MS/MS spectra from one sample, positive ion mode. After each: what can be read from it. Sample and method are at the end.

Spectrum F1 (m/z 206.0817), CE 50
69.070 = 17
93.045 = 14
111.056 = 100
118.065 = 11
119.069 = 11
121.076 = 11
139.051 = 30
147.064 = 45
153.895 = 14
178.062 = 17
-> Tentative composition C11H12NO3+. This scan alone may not settle the call. Some main peaks are unassigned, so the spectrum may be mixed.

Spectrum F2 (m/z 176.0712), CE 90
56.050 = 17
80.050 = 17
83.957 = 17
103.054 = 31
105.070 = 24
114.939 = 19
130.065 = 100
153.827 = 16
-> Likely formula C10H9NO2 ([M+H]+, ion C10H10NO2+). This scan alone may not settle the call. (p = 0.81).
Chance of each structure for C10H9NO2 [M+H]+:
  0.13 Indole-3-acetic acid, O=C(O)Cc1c[nH]c2ccccc12
  0.87 not listed
Annotated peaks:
  56.050 C3H6N+
  80.050 C5H6N+
  103.054 C8H7+
  105.070 C8H9+
  130.065 C9H8N+

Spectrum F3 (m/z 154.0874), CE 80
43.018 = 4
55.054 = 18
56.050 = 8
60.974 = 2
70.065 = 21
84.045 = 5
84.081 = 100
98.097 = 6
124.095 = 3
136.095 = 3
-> The ion is C8H12NO2+. (p = 0.92).
Chance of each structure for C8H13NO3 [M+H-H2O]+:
  0.21 1-acetylpiperidine-2-carboxylic acid, CC(=O)N1CCCCC1C(=O)O
  0.79 not listed
Annotated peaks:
  43.018 C2H3O+
  55.054 C4H7+
  56.050 C3H6N+
  70.065 C4H8N+
  84.045 C4H6NO+
  84.081 C5H10N+
  98.097 C6H12N+

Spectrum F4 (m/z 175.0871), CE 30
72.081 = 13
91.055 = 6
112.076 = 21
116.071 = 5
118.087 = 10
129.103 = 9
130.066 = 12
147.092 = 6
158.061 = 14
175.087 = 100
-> The ion is C10H11N2O+. This scan alone may not settle the call.

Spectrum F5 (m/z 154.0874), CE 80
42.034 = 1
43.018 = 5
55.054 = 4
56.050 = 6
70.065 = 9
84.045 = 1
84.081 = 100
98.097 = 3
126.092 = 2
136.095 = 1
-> The ion is C8H12NO2+. (p = 0.92).
Chance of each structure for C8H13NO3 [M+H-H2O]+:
  0.21 1-acetylpiperidine-2-carboxylic acid, CC(=O)N1CCCCC1C(=O)O
  0.79 not listed
Annotated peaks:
  43.018 C2H3O+
  56.050 C3H6N+
  70.065 C4H8N+
  84.081 C5H10N+

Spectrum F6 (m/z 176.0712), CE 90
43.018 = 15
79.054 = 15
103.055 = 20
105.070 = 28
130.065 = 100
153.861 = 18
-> Likely formula C10H9NO2 ([M+H]+, ion C10H10NO2+). (p = 0.85).
Annotated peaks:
  43.018 C2H3O+
  79.054 C6H7+
  103.055 C8H7+
  105.070 C8H9+
  130.065 C9H8N+

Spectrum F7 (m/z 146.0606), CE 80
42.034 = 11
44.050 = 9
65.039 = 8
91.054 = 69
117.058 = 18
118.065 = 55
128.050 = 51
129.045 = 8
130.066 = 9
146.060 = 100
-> Tentative composition C9H8NO+. Possibly formed in the source. (p = 0.79).
Annotated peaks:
  42.034 C2H4N+
  65.039 C5H5+
  91.054 C7H7+
  117.058 C8H7N+•
  118.065 C8H8N+
  128.050 C9H6N+
  146.060 precursor

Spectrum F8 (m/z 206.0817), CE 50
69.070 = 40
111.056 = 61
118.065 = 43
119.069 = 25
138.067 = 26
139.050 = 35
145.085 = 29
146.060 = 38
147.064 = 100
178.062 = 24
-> Tentative composition C11H12NO3+. This scan alone may not settle the call.

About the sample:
Organism: Bacteroides uniformis
Instrument: Thermo Orbitrap Exploris 480
Strain: strain H1
Medium: tryptic soy broth
Material: culture supernatant
Run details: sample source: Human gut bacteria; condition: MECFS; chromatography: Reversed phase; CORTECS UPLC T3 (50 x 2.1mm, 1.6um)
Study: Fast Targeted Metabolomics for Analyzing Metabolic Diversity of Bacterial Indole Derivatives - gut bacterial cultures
